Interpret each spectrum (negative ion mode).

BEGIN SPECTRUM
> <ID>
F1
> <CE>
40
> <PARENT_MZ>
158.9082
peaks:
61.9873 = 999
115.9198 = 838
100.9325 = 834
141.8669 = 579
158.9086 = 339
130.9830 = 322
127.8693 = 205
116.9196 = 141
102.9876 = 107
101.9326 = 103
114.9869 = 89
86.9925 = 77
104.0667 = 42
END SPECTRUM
Likely inorganic or metal-containing ion. The spectrum may be mixed. It comes off at 6.1 min.

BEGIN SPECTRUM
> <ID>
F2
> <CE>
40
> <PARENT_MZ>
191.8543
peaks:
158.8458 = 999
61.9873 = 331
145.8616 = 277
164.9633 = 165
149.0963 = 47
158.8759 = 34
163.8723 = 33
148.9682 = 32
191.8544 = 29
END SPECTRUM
Likely inorganic or metal-containing ion. It comes off at 6.1 min.

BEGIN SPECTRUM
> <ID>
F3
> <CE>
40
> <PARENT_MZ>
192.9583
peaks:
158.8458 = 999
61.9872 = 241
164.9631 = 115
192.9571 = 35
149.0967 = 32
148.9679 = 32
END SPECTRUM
Likely inorganic or metal-containing ion. It comes off at 6.1 min.

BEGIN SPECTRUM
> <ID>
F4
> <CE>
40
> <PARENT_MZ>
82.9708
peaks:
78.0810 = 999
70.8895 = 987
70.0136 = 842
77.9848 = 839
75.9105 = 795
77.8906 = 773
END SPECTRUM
Likely inorganic or metal-containing ion. It comes off at 6.1 min.

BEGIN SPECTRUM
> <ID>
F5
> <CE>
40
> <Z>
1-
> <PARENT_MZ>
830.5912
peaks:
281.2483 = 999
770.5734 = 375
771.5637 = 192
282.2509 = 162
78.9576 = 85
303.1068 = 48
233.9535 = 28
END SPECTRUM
Ion formula probably C45H85NO10P-. The call may need more than this one scan. It comes off at 6.1 min.

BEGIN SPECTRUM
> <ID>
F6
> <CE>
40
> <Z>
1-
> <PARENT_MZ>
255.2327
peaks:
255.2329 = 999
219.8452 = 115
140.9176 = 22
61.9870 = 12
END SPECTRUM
Composition C16H31O2-; not identified further. It comes off at 6.1 min.

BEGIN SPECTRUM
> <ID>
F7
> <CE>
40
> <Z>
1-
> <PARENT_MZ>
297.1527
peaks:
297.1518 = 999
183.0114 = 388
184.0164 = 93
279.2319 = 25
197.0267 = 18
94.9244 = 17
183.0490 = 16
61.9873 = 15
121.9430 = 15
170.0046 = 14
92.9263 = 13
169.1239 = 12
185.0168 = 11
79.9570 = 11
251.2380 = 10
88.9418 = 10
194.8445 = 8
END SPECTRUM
C16H25O3S-; most likely C16H26O3S as [M-H]-. No structure assigned. A better scan would help confirm this. It comes off at 6.2 min.
Peak formulas, by exact mass: 183.0114 C8H7O3S- | 197.0267 C9H9O3S- | 297.1518 C16H25O3S- precursor
Candidates for C16H26O3S [M-H]-, with the chance of each: 4-decan-2-ylbenzenesulfonic acid, CCCCCCCCC(C)c1ccc(S(=O)(=O)O)cc1: 21% | 4-decan-3-ylbenzenesulfonic acid, CCCCCCCC(CC)c1ccc(S(=O)(=O)O)cc1: 5% | C10-LAS, CCCCCCC(CCC)c1ccc(S(=O)(=O)O)cc1: 4% | 4-decan-5-ylbenzenesulfonic acid, CCCCCC(CCCC)c1ccc(S(=O)(=O)O)cc1: 4% | not listed: 66%

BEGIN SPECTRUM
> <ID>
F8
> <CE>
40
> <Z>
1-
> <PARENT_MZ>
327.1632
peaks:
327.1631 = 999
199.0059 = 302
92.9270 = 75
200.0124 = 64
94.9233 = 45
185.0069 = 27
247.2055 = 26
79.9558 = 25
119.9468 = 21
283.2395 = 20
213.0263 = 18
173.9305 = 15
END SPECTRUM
Ion formula probably C17H27O4S-. It comes off at 6.2 min.
Peak formulas, by exact mass: 199.0059 C8H7O4S- | 247.2055 C17H27O- (loss of SO3) | 327.1631 C17H27O4S- precursor

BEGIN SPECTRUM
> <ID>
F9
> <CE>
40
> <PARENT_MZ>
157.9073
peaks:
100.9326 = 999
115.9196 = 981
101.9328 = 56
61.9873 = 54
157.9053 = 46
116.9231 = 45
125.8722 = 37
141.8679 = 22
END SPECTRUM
Likely inorganic or metal-containing ion. The spectrum may be mixed. It comes off at 6.2 min.

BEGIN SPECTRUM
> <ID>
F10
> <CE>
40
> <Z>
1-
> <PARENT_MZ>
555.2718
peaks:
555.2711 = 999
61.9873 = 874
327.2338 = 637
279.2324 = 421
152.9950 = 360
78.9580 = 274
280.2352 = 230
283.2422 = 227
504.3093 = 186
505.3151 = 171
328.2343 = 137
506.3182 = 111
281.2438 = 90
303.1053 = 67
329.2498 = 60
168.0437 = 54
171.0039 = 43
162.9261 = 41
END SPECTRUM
Composition C28H44O9P-; not identified further. It comes off at 6.2 min.

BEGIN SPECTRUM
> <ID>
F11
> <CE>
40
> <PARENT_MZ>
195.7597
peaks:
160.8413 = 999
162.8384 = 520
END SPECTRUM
Likely inorganic or metal-containing ion. The spectrum may be mixed. It comes off at 6.3 min.

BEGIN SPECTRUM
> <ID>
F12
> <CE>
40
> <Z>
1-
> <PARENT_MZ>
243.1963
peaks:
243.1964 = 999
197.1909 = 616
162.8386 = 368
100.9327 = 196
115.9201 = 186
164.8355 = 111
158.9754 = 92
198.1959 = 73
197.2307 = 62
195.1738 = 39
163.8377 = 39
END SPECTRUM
Composition C14H27O3-; not identified further. It comes off at 6.3 min.

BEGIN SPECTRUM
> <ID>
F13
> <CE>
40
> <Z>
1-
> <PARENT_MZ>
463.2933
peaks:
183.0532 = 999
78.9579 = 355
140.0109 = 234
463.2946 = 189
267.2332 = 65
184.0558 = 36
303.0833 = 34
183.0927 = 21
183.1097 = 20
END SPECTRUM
C22H44N2O6P-; most likely C22H45N2O6P as [M-H]-. No structure assigned. It comes off at 6.3 min.
Peak formulas, by exact mass: 78.9579 O3P- | 140.0109 C2H7NO4P- | 183.0532 C4H12N2O4P- | 463.2946 C22H44N2O6P- precursor

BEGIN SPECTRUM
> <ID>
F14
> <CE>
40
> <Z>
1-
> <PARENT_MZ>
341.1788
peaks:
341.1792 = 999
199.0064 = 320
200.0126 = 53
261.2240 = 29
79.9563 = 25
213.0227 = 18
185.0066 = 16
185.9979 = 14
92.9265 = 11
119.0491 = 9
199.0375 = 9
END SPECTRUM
Tentative formulas, best first: C18H29O4S-, score 0.45. It comes off at 6.3 min.

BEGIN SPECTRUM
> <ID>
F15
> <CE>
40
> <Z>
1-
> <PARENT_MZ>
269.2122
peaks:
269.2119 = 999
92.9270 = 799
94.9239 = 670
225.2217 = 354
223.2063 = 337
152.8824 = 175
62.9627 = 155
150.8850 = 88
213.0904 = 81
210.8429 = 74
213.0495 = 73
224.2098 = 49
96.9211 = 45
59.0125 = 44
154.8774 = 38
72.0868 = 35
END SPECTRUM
Composition C16H29O3-; not identified further. A better scan would help confirm this. Some main peaks are unassigned, so the spectrum may be mixed. The spectrum may be mixed. It comes off at 6.3 min.

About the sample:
Organism: Homo sapiens
Acquired on: Thermo Q Exactive HF-X Orbitrap
Preparation in this study: Cells quenched in liquid nitrogen, ground and extracted with methanol:water 4:1 with internal standards, ultrasonicated, centrifuged; reversed-phase UPLC (HSS T3) with Q Exactive HF-X, positive and negative ion modes.
Run details: material: gastric cancer cells; method: negative ion mode; genotype: ESRP1 knockdown (shRNA); strain: SNU-668 Erastin-resistant; treatment: Knockout
Title: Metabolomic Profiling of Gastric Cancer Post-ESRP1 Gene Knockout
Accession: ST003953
